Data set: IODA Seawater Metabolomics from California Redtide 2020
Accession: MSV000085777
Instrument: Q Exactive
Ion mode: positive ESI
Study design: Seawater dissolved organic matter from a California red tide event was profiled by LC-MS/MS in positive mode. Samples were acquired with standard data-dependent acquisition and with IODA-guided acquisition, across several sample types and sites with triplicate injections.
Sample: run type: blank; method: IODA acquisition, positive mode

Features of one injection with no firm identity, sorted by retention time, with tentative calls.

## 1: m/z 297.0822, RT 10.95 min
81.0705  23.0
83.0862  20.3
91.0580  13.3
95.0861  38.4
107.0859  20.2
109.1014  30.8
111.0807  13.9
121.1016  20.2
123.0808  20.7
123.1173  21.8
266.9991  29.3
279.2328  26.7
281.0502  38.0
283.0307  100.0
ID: Likely metal adduct ion. A better scan would help confirm this. (p = 0.78)

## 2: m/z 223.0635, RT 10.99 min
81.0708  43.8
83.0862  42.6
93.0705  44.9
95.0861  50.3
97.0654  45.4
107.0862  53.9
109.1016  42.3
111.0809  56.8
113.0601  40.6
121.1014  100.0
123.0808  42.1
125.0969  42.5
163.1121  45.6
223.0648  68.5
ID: Fragments with one fitting formula: 125.0969 C8H13O+, 113.0601 C6H9O2+, 111.0809 C7H11O+, 107.0862 C8H11+, 97.0654 C6H9O+, 95.0861 C7H11+, 93.0705 C7H9+, 83.0862 C6H11+, 81.0708 C6H9+.

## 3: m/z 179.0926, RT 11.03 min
95.0608  25.1 <C5H7N2+ (C3H4N2O lost)>
95.0860  5.3
96.0562  4.0
97.0762  3.7
109.1014  3.9
110.0716  4.9 <C5H8N3+ (C3H3NO lost)>
120.0560  6.0 <C6H6N3+ (C2H5NO lost)>
121.1012  7.8
123.0805  4.0
136.0869  4.6 <C7H10N3+ (HNCO lost)>
137.0822  100.0 <C6H9N4+ (C2H2O lost)>
138.1023  6.3
162.1027  4.7
179.0927  22.2 <precursor>
ID: C8H11N4O+; most likely C8H10N4O as [M+H]+. No structure assigned. (p = 0.81)

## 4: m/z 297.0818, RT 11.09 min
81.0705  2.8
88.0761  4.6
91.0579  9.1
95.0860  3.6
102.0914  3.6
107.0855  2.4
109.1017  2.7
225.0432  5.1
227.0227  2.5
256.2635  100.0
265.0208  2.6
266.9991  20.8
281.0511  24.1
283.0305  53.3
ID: Likely metal adduct ion. (p = 0.76)

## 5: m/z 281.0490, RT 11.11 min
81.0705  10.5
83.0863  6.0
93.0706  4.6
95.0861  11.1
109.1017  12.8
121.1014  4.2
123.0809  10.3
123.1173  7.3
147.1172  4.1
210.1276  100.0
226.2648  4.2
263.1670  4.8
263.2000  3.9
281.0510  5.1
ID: Fragments with one fitting formula: 95.0861 C7H11+, 81.0705 C6H9+.

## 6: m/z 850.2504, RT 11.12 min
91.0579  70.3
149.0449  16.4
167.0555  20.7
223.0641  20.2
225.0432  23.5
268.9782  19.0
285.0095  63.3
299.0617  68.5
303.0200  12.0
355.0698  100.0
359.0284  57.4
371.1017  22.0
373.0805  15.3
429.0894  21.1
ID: Likely siloxane background ion. (p = 0.95)

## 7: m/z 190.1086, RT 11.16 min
80.0501  22.7 <C5H6N+>
107.0608  8.8 <C6H7N2+ (C3H5N3 lost)>
108.0560  13.6 <C5H6N3+ (C4H6N2 lost)>
122.0713  9.1 <C6H8N3+ (C3H4N2 lost)>
124.0871  19.7 <C6H10N3+ (C3H2N2 lost)>
148.0869  12.8 <C8H10N3+ (CH2N2 lost)>
149.0446  19.6
149.0819  100.0 <C7H9N4+ (C2H3N lost)>
150.0901  7.4
151.0240  8.0
167.0554  33.6
169.0345  18.8
173.0823  13.2 <C9H9N4+ (NH3 lost)>
190.1082  34.4 <precursor>
ID: Best ion formula, uncertain: C9H12N5+. (p = 0.76)

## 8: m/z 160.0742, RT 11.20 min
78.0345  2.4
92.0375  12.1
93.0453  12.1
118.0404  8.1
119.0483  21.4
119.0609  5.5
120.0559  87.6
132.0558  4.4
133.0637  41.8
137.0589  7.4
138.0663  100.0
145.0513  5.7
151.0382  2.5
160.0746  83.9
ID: Neutral losses: HCN to 133.0637. Fragments with one fitting formula: 145.0513 C7H5N4+, 120.0559 C6H6N3+, 119.0609 C7H7N2+, 118.0404 C6H4N3+, 93.0453 C5H5N2+.

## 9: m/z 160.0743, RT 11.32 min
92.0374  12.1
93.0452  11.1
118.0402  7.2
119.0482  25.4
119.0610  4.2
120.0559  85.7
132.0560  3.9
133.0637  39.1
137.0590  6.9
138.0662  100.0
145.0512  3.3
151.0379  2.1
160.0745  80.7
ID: Neutral losses: HCN to 133.0637. Fragments with one fitting formula: 120.0559 C6H6N3+, 118.0402 C6H4N3+, 93.0452 C5H5N2+.

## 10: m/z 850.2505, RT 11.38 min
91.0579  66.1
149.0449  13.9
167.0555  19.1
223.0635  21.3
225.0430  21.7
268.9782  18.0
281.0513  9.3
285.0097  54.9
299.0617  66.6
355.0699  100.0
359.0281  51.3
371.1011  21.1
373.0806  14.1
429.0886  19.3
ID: Likely siloxane background ion. (p = 0.95)

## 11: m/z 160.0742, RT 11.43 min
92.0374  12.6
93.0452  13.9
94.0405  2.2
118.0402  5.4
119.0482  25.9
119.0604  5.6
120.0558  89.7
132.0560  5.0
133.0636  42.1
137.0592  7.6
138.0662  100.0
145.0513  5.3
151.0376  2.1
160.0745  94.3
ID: Neutral losses: HCN to 133.0636. Fragments with one fitting formula: 145.0513 C7H5N4+, 132.0560 C7H6N3+, 120.0558 C6H6N3+, 119.0604 C7H7N2+, 118.0402 C6H4N3+, 93.0452 C5H5N2+.

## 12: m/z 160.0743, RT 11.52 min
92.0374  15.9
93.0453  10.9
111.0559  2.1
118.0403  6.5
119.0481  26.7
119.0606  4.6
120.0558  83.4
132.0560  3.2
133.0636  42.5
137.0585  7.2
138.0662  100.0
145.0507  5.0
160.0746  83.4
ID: Neutral losses: HCN to 133.0636. Fragments with one fitting formula: 120.0558 C6H6N3+, 118.0403 C6H4N3+, 93.0453 C5H5N2+.

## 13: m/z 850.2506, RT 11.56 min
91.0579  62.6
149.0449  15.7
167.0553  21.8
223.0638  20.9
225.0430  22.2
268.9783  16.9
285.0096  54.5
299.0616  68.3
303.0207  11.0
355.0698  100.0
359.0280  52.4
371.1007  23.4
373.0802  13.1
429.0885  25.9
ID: Likely siloxane background ion. (p = 0.95)

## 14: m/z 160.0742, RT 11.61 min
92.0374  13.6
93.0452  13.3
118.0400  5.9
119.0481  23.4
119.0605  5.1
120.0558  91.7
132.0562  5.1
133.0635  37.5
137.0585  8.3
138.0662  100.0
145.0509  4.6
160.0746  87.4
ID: Neutral losses: HCN to 133.0635. Fragments with one fitting formula: 120.0558 C6H6N3+, 119.0605 C7H7N2+, 118.0400 C6H4N3+, 93.0452 C5H5N2+.

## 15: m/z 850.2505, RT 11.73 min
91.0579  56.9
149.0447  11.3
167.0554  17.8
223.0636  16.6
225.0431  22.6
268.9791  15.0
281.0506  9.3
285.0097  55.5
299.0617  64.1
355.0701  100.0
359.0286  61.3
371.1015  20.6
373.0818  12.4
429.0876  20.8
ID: Likely siloxane background ion. (p = 0.95)
